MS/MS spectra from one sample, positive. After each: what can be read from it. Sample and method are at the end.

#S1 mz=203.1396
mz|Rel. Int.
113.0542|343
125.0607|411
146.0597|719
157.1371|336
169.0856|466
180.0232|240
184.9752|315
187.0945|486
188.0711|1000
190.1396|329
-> The ion is C9H19N2O3+. A better scan would help confirm this. Some main peaks are unassigned, so the spectrum may be mixed. Observed at 62 s.

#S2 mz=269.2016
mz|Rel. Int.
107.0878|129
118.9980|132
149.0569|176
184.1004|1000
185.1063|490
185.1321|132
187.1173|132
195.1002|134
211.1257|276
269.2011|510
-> [M+H]+ of C18H24N2; best candidate, uncertain: 6PPD, CC(C)CC(C)Nc1ccc(Nc2ccccc2)cc1. Observed at 262 s.

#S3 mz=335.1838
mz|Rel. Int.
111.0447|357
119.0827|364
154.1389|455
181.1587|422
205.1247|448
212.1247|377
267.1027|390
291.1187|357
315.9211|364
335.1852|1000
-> Tentative composition C17H28NaO5+. Another ion of the same compound would help confirm this. Some main peaks are unassigned, so the spectrum may be mixed. Observed at 236 s.

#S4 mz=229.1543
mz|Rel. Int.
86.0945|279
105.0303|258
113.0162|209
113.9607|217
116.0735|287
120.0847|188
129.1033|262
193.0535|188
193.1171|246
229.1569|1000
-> Fragments with one fitting formula: 129.1033 C6H13N2O+. Observed at 61 s.

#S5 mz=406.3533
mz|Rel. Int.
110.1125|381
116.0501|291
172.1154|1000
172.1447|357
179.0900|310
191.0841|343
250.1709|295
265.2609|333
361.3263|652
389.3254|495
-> Tentative composition C22H48NO5+. This spectrum alone may not be enough to confirm it. Some main peaks are unassigned, so the spectrum may be mixed. Observed at 509 s.

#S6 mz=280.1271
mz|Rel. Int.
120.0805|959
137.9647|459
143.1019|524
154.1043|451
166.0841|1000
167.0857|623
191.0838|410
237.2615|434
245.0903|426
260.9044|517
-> Neutral losses: H2O + NH3 to 245.0903. Fragments with one fitting formula: 120.0805 C8H10N+. Often a marker: 120.0805 (phenylalanine immonium); isomers are possible. Observed at 96 s.

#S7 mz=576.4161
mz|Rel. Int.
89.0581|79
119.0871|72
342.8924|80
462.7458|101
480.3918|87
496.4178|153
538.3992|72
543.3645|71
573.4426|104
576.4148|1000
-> Tentative composition C30H58NO9+. This spectrum alone may not be enough to confirm it. Observed at 432 s.

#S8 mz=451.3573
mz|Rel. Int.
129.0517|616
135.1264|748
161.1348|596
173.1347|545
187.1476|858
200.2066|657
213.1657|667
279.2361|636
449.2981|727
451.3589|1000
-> Tentative composition C31H47O2+. Some main peaks are unassigned, so the spectrum may be mixed. Observed at 498 s.

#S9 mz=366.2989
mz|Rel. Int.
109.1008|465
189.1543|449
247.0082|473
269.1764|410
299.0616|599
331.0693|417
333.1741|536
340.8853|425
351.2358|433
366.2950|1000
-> The ion is C20H41NNaO3+. Another ion of the same compound would help confirm this. Some main peaks are unassigned, so the spectrum may be mixed. Observed at 333 s.

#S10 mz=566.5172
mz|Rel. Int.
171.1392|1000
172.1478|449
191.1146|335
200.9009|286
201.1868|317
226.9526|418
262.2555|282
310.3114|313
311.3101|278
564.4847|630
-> Fragments with one fitting formula: 171.1392 C10H19O2+. Observed at 556 s.

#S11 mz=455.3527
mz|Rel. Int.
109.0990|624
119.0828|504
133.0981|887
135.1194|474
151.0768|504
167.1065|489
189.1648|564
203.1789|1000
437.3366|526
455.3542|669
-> The ion is C30H47O3+. Some main peaks are unassigned, so the spectrum may be mixed. Observed at 428 s.

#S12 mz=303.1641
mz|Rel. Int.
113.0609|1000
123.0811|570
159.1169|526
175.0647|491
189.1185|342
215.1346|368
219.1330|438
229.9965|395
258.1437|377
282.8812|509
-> Neutral losses: CH3NO to 258.1437. Fragments with one fitting formula: 159.1169 C12H15+, 113.0609 C6H9O2+. Observed at 59 s.

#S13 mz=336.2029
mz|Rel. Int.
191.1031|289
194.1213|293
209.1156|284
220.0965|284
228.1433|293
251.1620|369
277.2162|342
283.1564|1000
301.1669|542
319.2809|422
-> Neutral losses: H2O + NH3 to 301.1669. Observed at 198 s.

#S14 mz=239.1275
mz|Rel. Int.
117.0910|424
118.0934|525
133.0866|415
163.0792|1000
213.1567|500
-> The ion is C13H19O4+. A better scan would help confirm this. Some main peaks are unassigned, so the spectrum may be mixed. Observed at 316 s.

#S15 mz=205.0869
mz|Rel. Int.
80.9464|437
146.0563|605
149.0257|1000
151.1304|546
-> Tentative composition C12H13O3+. Possibly formed in the source. Some main peaks are unassigned, so the spectrum may be mixed. Observed at 392 s.

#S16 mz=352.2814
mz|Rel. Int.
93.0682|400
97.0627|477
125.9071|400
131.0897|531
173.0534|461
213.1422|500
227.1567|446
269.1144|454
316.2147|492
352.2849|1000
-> Tentative composition C21H38NO3+. A better scan would help confirm this. Some main peaks are unassigned, so the spectrum may be mixed. Observed at 316 s.

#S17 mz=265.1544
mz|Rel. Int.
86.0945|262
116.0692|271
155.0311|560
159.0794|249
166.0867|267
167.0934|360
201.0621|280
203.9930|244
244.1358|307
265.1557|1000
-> Tentative composition C14H21N2O3+. A better scan would help confirm this. Some main peaks are unassigned, so the spectrum may be mixed. Observed at 132 s.

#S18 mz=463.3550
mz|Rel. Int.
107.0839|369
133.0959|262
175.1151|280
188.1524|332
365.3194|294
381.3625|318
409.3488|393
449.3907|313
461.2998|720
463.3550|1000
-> Fragments with one fitting formula: 133.0959 C5H13N2O2+. Observed at 518 s.

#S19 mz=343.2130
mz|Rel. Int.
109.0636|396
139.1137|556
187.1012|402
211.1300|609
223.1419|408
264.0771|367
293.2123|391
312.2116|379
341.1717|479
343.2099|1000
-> Not annotated. Observed at 271 s.

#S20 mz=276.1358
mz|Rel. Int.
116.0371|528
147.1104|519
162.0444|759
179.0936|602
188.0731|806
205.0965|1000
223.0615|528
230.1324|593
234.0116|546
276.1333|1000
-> Tentative composition C14H18N3O3+. Observed at 126 s.

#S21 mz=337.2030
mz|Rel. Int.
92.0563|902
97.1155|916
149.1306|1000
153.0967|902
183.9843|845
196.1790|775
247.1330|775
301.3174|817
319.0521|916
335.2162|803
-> Not annotated. Observed at 247 s.

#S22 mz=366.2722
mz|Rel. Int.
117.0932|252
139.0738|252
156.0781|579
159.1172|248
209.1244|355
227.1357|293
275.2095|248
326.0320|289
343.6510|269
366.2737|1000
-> Neutral losses: C3H9NO2 to 275.2095. Fragments with one fitting formula: 159.1172 C12H15+. Observed at 309 s.

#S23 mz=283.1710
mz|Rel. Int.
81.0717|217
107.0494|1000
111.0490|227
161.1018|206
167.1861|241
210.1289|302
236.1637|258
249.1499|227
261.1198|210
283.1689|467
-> Tentative composition C19H23O2+. A better scan would help confirm this. Some main peaks are unassigned, so the spectrum may be mixed. Observed at 270 s.

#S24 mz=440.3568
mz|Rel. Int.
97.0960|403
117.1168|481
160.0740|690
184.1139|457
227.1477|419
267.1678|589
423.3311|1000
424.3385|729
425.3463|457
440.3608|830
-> Neutral losses: NH3 to 423.3311. Observed at 369 s.

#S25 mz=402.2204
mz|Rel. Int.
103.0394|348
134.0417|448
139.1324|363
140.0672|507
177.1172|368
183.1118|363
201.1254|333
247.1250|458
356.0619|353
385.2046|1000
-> No annotation. Observed at 153 s.

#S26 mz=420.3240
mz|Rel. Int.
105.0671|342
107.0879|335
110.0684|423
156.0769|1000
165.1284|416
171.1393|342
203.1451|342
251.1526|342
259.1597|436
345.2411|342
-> Fragments with one fitting formula: 171.1393 C10H19O2+, 165.1284 C11H17O+. Observed at 354 s.

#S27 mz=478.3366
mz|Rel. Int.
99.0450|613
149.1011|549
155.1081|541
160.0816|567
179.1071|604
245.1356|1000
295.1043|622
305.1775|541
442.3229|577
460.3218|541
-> Tentative composition C24H48NO8+. Another ion of the same compound would help confirm this. Some main peaks are unassigned, so the spectrum may be mixed. Observed at 289 s.

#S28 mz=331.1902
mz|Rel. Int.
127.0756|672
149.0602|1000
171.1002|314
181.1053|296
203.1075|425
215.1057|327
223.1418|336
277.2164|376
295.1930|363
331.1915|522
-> The ion is C20H27O4+. Some main peaks are unassigned, so the spectrum may be mixed. Observed at 270 s.

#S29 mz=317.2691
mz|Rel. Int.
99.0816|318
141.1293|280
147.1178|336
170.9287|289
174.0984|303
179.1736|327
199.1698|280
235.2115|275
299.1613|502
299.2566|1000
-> The ion is C18H37O4+. Some main peaks are unassigned, so the spectrum may be mixed. Observed at 347 s.

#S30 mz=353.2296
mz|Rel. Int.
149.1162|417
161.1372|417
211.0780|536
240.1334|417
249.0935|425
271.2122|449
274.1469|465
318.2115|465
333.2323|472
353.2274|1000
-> Fragments with one fitting formula: 149.1162 C7H17O3+. Observed at 281 s.

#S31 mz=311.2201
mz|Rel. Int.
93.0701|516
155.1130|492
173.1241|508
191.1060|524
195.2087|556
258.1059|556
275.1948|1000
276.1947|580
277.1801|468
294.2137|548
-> Tentative composition C18H31O4+. A better scan would help confirm this. Some main peaks are unassigned, so the spectrum may be mixed. Observed at 281 s.

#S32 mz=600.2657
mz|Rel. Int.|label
159.0945|47|
187.0723|48|
189.0912|53|C12H13O2+
219.1009|54|C13H15O3+
249.1134|1000|C14H17O4+
250.1158|315|
251.1259|75|C14H19O4+
267.1236|346|C14H19O5+
268.1369|43|C10H22NO7+
596.8373|43|
-> Tentatively Lyoniresinol 9'-glucoside, COc1cc(C2c3c(cc(OC)c(O)c3OC)CC(CO)C2COC2OC(CO)C(O)C(O)C2O)cc(OC)c1O or a related isomer (C28H38O13, [M+NH4]+). Likely class: Lignan glycosides. (p = 0.54). Observed at 170 s.
Chance of each structure for C28H38O13 [M+NH4]+: Lyoniresinol 9'-glucoside, COc1cc(C2c3c(cc(OC)c(O)c3OC)CC(CO)C2COC2OC(CO)C(O)C(O)C2O)cc(OC)c1O 54% | Lyoniresinol 9-glucoside, COc1cc(C2c3c(cc(OC)c(O)c3OC)CC(COC3OC(CO)C(O)C(O)C3O)C2CO)cc(OC)c1O 17% | other 29%

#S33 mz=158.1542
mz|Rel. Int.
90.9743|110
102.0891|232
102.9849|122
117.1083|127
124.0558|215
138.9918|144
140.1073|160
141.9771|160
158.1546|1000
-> Tentative composition C9H20NO+. A better scan would help confirm this. Observed at 271 s.

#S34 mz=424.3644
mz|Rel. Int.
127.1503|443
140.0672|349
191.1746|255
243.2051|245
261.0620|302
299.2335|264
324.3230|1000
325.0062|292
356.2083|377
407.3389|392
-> Tentative composition C22H50NO6+. A better scan would help confirm this. Some main peaks are unassigned, so the spectrum may be mixed. Observed at 394 s.

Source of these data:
Organism: Homo sapiens
Instrument: maXis
Treatment: personal products resumed
Material: skin swab, Foot
Method: C18 positive ESI, maXis Q-TOF
Time: week 9
Clinical group: healthy
Study: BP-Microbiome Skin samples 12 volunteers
